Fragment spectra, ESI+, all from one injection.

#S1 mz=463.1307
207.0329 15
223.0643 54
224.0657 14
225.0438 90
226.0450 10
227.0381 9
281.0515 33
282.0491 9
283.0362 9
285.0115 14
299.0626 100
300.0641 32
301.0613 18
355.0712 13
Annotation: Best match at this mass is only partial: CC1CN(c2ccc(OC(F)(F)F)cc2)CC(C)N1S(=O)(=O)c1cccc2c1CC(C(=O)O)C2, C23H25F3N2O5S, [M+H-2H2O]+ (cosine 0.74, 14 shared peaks). Retention time: 8.3 min.

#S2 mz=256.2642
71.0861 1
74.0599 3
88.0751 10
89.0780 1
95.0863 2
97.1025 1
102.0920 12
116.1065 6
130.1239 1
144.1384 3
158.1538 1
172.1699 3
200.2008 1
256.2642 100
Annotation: Likely Palmitamide, CCCCCCCCCCCCCCCC(N)=O or a close isomer (C16H33NO, [M+H]+). Class: Fatty Acyls. Retention time: 8.3 min.
Fragment ions: 71.0861: C5H11+; 74.0599: C3H8NO+; 88.0751: C4H10NO+; 95.0863: C7H11+; 102.0920: C5H12NO+; 116.1065: C6H14NO+; 144.1384: C8H18NO+; 158.1538: C9H20NO+ loss of C7H14; 172.1699: C10H22NO+ loss of C6H12; 200.2008: C12H26NO+ loss of C4H8; 256.2642: C16H34NO+ (precursor)
Ranked candidates for C16H33NO [M+H]+: Palmitamide, CCCCCCCCCCCCCCCC(N)=O, p=0.74; other, p=0.26

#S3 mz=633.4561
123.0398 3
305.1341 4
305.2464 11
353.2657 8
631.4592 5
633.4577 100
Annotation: Ion formula probably C32H66NaO10+. Another ion of the same compound would help confirm this. Retention time: 8.4 min.
Fragment ions: 353.2657: C19H38NaO4+; 633.4577: C32H66NaO10+ (precursor)

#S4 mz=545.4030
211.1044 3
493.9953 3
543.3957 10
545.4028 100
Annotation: Composition C28H58NaO8+; not identified further. Another ion of the same compound would help confirm this. Retention time: 8.5 min.

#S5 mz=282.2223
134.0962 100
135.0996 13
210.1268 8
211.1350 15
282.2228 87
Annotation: [M+H]+ of C20H27N; best candidate, uncertain: N-phenyl-4-(2,4,4-trimethylpentan-2-yl)aniline, CC(C)(C)CC(C)(C)c1ccc(Nc2ccccc2)cc1. Class: Benzene and substituted derivatives. Retention time: 8.8 min.
Fragment ions: 134.0962: C9H12N+; 210.1268: C15H16N+ loss of C5H12; 211.1350: C15H17N+•; 282.2228: C20H28N+ (precursor)
Ranked candidates for C20H27N [M+H]+: N-phenyl-4-(2,4,4-trimethylpentan-2-yl)aniline, CC(C)(C)CC(C)(C)c1ccc(Nc2ccccc2)cc1, p=0.58; DBDPA, CC(C)(C)c1ccc(Nc2ccc(C(C)(C)C)cc2)cc1, p=0.10; 4-(2-methylheptan-2-yl)-N-phenylaniline, CCCCCC(C)(C)c1ccc(Nc2ccccc2)cc1, p=0.06; other, p=0.26

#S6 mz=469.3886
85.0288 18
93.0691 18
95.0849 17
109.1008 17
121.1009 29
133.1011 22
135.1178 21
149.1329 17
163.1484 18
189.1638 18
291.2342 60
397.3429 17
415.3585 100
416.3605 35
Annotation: Ion formula probably C28H53O5+. Retention time: 8.9 min.
Fragment ions: 85.0288: C4H5O2+; 93.0691: C7H9+; 95.0849: C7H11+; 109.1008: C8H13+; 121.1009: C9H13+; 133.1011: C10H13+; 149.1329: C11H17+; 163.1484: C12H19+; 189.1638: C14H21+; 415.3585: C28H47O2+ loss of 3 H2O

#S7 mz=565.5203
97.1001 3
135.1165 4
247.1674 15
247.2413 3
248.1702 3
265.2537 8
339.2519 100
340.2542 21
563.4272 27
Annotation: Ion formula probably C36H69O4+. Retention time: 9.0 min.
Fragment ions: 265.2537: C18H33O+; 339.2519: C20H35O4+

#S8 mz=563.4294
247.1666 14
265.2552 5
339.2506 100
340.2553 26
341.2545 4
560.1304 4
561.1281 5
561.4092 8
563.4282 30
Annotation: Ion formula probably C32H60NaO6+. Retention time: 9.0 min.
Fragment ions: 247.1666: C14H24NaO2+; 339.2506: C18H36NaO4+; 563.4282: C32H60NaO6+ (precursor)

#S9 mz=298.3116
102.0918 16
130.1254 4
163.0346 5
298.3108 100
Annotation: Likely formula C19H39NO ([M+H]+, ion C19H40NO+). Retention time: 9.3 min.
Fragment ions: 102.0918: C5H12NO+; 298.3108: C19H40NO+ (precursor)
Ranked candidates for C19H39NO [M+H]+: N-tetradecylpentanamide, CCCCCCCCCCCCCCNC(=O)CCCC, p=0.11; Tridemorph, CCCCCCCCCCCCCN1CC(C)OC(C)C1, p=0.06; 3-methyl-N-tetradecylbutanamide, CCCCCCCCCCCCCCNC(=O)CC(C)C, p=0.03; other, p=0.80

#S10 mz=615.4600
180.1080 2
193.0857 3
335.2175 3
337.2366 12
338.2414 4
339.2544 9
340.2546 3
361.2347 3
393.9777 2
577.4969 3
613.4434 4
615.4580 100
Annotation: Ion formula probably C36H64NaO6+. This scan alone may not settle the call. Retention time: 9.4 min.
Fragment ions: 193.0857: C11H13O3+; 335.2175: C18H32NaO4+; 337.2366: C20H33O4+; 339.2544: C20H35O4+; 361.2347: C20H34NaO4+; 615.4580: C36H64NaO6+ (precursor)

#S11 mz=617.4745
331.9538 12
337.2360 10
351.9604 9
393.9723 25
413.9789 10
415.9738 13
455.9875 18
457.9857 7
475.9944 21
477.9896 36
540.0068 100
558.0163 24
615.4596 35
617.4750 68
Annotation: Ion formula probably C36H66NaO6+. This scan alone may not settle the call. Much of the strong signal is not assigned to this ion. Retention time: 9.5 min.

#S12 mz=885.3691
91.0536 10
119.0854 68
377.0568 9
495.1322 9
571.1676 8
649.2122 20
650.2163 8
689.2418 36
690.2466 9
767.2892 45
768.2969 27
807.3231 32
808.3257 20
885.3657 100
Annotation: [M+H]+ of C53H58O8P2; best candidate, uncertain: CC(C)(c1ccccc1)c1ccc(OP2(=O)OCC3(CO2)COP(=O)(Oc2ccc(C(C)(C)c4ccccc4)cc2C(C)(C)c2ccccc2)OC3)c(C(C)(C)c2ccccc2)c1. Retention time: 9.6 min.
Fragment ions: 91.0536: C7H7+; 119.0854: C9H11+; 377.0568: C21H14O5P+; 571.1676: C36H28O5P+; 807.3231: C47H53O8P2+ loss of C6H6; 808.3257: C47H54O8P2+•; 885.3657: C53H59O8P2+ (precursor)
Ranked candidates for C53H58O8P2 [M+H]+: CC(C)(c1ccccc1)c1ccc(OP2(=O)OCC3(CO2)COP(=O)(Oc2ccc(C(C)(C)c4ccccc4)cc2C(C)(C)c2ccccc2)OC3)c(C(C)(C)c2ccccc2)c1, p=0.55; other, p=0.45

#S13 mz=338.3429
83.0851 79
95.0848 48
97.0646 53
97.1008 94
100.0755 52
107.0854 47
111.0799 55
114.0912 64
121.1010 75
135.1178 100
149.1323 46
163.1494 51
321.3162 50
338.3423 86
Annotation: Composition C22H44NO+; not identified further. Class: Fatty Acyls. Retention time: 9.7 min.
Fragment ions: 83.0851: C6H11+; 95.0848: C7H11+; 97.0646: C6H9O+; 97.1008: C7H13+; 100.0755: C5H10NO+; 107.0854: C8H11+; 111.0799: C7H11O+; 114.0912: C6H12NO+; 121.1010: C9H13+; 149.1323: C11H17+; 321.3162: C22H41O+ loss of NH3; 338.3423: C22H44NO+ (precursor)

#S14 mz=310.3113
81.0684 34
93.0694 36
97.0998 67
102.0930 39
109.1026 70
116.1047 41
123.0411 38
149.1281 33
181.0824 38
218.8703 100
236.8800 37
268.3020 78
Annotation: Ion formula probably C20H40NO+. This scan alone may not settle the call. Much of the strong signal is not assigned to this ion. Retention time: 9.9 min.

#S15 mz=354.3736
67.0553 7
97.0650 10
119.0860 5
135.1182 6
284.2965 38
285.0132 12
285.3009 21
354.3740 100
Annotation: Likely formula C23H47NO ([M+H]+, ion C23H48NO+). Retention time: 10.0 min.

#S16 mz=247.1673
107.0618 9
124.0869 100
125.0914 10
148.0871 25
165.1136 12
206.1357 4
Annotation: Ion formula probably C12H19N6+. Retention time: 10.1 min.
Fragment ions: 124.0869: C6H10N3+; 148.0871: C8H10N3+ loss of C4H9N3; 165.1136: C8H13N4+ loss of C4H6N2

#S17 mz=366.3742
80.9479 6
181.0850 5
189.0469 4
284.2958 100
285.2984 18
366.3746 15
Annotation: Tentatively N-cyclohexyloctadecanamide, CCCCCCCCCCCCCCCCCC(=O)NC1CCCCC1 or a related isomer (C24H47NO, [M+H]+). Retention time: 10.1 min.
Fragment ions: 284.2958: C18H38NO+ loss of C6H10; 366.3746: C24H48NO+ (precursor)
Ranked candidates for C24H47NO [M+H]+: N-cyclohexyloctadecanamide, CCCCCCCCCCCCCCCCCC(=O)NC1CCCCC1, p=0.66; other, p=0.34

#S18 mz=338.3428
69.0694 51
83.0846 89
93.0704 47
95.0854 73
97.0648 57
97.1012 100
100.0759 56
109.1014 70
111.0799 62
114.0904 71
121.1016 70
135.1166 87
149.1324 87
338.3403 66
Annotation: Likely formula C22H43NO ([M+H]+, ion C22H44NO+). Class: Fatty Acyls. Retention time: 10.2 min.
Fragment ions: 69.0694: C5H9+; 83.0846: C6H11+; 93.0704: C7H9+; 95.0854: C7H11+; 97.0648: C6H9O+; 97.1012: C7H13+; 100.0759: C5H10NO+; 109.1014: C8H13+; 111.0799: C7H11O+; 114.0904: C6H12NO+; 121.1016: C9H13+; 135.1166: C10H15+; 149.1324: C11H17+; 338.3403: C22H44NO+ (precursor)

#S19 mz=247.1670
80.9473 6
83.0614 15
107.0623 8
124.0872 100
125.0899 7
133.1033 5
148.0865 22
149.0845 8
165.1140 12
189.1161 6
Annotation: Ion formula probably C12H19N6+. This spectrum alone may not be enough to confirm it. Retention time: 10.6 min.
Fragment ions: 124.0872: C6H10N3+; 148.0865: C8H10N3+ loss of C4H9N3; 165.1140: C8H13N4+ loss of C4H6N2

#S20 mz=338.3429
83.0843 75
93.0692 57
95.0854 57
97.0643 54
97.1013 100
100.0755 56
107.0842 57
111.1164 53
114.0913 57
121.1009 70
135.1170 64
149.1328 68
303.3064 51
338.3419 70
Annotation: A weak lead: FA 22:1 amide, C22H43NO, [M+H]+. Retention time: 10.8 min.
Fragment ions: 93.0692: C7H9+; 95.0854: C7H11+; 97.0643: C6H9O+; 97.1013: C7H13+; 100.0755: C5H10NO+; 111.1164: C8H15+; 114.0913: C6H12NO+; 121.1009: C9H13+; 135.1170: C10H15+; 149.1328: C11H17+; 338.3419: C22H44NO+ (precursor)

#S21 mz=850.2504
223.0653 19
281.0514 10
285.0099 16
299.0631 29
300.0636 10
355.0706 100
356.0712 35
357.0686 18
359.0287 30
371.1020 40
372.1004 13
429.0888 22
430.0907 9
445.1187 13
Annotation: Reads as siloxane background ion. Retention time: 10.9 min.

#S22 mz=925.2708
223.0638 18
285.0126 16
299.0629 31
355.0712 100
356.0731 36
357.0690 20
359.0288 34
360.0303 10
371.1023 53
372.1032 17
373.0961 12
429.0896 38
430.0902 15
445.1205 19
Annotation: Reads as siloxane background ion. Retention time: 11.3 min.

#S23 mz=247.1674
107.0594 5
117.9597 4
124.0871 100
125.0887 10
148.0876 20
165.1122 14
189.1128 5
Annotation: Ion formula probably C12H19N6+. Retention time: 11.5 min.
Fragment ions: 107.0594: C6H7N2+; 124.0871: C6H10N3+; 148.0876: C8H10N3+ loss of C4H9N3; 189.1128: C10H13N4+ loss of C2H6N2

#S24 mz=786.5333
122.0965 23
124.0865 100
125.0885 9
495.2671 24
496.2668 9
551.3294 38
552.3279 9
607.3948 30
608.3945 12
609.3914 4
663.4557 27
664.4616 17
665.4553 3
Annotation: By mass alone: 124.0865 C6H10N3+, 122.0965 C8H12N+. Retention time: 11.7 min.

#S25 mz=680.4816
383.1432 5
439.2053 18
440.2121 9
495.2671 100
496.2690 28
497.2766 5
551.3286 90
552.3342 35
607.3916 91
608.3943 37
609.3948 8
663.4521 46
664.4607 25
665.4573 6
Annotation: Likely Tris(2,4-di-tert-butylphenyl)phosphate, CC(C)(C)c1ccc(OP(=O)(Oc2ccc(C(C)(C)C)cc2C(C)(C)C)Oc2ccc(C(C)(C)C)cc2C(C)(C)C)c(C(C)(C)C)c1 (C42H63O4P, [M+NH4]+). Class: Organic phosphoric acids and derivatives. Retention time: 11.7 min.
Fragment ions: 439.2053: C26H32O4P+; 495.2671: C30H40O4P+; 551.3286: C34H48O4P+; 607.3916: C38H56O4P+ loss of C4H11N; 663.4521: C42H64O4P+ loss of NH3; 664.4607: C42H65O4P+•
Ranked candidates for C42H63O4P [M+NH4]+: Tris(2,4-di-tert-butylphenyl)phosphate, CC(C)(C)c1ccc(OP(=O)(Oc2ccc(C(C)(C)C)cc2C(C)(C)C)Oc2ccc(C(C)(C)C)cc2C(C)(C)C)c(C(C)(C)C)c1, p=0.80; other, p=0.20

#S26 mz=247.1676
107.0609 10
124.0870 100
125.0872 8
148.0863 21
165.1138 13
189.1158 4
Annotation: Ion formula probably C12H19N6+. Retention time: 12.0 min.
Fragment ions: 107.0609: C6H7N2+; 124.0870: C6H10N3+; 148.0863: C8H10N3+ loss of C4H9N3; 165.1138: C8H13N4+ loss of C4H6N2

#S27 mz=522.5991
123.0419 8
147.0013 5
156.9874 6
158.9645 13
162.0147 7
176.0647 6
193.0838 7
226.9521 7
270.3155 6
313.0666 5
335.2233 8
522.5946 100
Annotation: Ion formula probably C36H76N+. Retention time: 12.7 min.

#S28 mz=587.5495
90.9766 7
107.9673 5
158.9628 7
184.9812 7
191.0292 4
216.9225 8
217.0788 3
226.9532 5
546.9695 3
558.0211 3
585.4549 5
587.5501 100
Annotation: Reads as inorganic or metal-containing ion. Retention time: 13.0 min.

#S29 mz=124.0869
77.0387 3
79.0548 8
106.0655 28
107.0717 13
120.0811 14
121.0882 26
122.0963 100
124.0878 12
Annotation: Composition C6H10N3+; not identified further. Possibly formed in the source. Much of the strong signal is not assigned to this ion. Retention time: 13.1 min.

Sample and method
Source: Homo sapiens
Instrument: maXis
Study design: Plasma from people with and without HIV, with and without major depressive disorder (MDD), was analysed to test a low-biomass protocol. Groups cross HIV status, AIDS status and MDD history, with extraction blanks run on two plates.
Aids status: non-AIDS
Clinical group: HIV+, Never MDD
Material: blood plasma
Title: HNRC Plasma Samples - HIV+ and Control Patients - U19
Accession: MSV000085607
